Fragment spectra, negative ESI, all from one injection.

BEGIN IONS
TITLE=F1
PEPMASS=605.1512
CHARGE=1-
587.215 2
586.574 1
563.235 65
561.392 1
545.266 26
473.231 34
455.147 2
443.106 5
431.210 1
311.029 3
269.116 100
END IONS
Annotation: Ion formula probably C28H29O15-. This scan alone may not settle the call. Much of the strong signal is not assigned to this ion. tR 89.8 min. CE 35.

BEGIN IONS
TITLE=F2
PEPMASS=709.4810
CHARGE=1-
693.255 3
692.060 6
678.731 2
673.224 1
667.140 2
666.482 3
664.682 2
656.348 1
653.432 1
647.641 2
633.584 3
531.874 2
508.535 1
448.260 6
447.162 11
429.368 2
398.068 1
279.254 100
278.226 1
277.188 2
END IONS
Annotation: Ion formula probably C40H70O8P-. This scan alone may not settle the call. Much of the strong signal is not assigned to this ion. tR 89.8 min. CE 35.

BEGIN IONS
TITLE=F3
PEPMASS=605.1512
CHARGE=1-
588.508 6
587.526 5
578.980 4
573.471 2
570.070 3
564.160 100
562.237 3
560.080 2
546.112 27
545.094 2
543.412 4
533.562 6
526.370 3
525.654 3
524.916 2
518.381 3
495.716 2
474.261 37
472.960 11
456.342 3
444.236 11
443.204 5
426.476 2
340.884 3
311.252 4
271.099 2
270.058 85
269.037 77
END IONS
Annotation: Ion formula probably C28H29O15-. Much of the strong signal is not assigned to this ion. tR 89.8 min. CE 35.

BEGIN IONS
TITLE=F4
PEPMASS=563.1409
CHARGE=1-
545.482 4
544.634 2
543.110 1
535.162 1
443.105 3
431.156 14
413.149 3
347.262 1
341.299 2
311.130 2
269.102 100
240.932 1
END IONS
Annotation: Ion C26H27O14-, likely [M-H]- of C26H28O14; structure open. This scan alone may not settle the call. Estimated probability 0.87. tR 89.9 min. CE 35.
Possible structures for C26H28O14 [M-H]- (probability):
Apiin, O=c1cc(-c2ccc(O)cc2)oc2cc(OC3OC(CO)C(O)C(O)C3OC3OCC(O)(CO)C3O)cc(O)c12 0.16
something else 0.84
Fragment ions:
269.102 C13H17O6-

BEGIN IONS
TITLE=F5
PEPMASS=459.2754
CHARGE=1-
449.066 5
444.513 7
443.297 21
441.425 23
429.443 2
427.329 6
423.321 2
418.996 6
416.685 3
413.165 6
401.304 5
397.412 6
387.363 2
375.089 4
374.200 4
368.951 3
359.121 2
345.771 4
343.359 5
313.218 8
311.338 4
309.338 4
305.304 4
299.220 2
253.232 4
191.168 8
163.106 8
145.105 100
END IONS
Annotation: Ion formula probably C27H39O6-. This scan alone may not settle the call. Much of the strong signal is not assigned to this ion. tR 90.0 min. CE 35.

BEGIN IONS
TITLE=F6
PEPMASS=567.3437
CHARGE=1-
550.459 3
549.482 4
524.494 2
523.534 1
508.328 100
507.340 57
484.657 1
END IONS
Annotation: Ion formula probably C33H47N2O6-. This scan alone may not settle the call. tR 90.0 min. CE 35.

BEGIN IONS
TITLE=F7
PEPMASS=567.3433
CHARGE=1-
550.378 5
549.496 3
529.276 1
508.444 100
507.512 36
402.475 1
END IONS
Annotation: Ion formula probably C33H47N2O6-. This scan alone may not settle the call. Much of the strong signal is not assigned to this ion. tR 90.1 min. CE 35.

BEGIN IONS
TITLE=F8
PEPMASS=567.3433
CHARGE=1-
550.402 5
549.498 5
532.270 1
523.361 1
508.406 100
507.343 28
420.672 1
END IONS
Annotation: Ion formula probably C33H47N2O6-. This scan alone may not settle the call. Much of the strong signal is not assigned to this ion. tR 90.1 min. CE 35.

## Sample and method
Listed for the study as a whole: Petroselinum crispum, blank sample
Acquired on: LTQ-FT (Thermo Fisher Scientific)
Sample: treatment: greenhouse grown, 15N labeled; tissue: shoot; cultivar: Paramount; organism: Petroselinum crispum
Title: LC-MS analysis of parsley
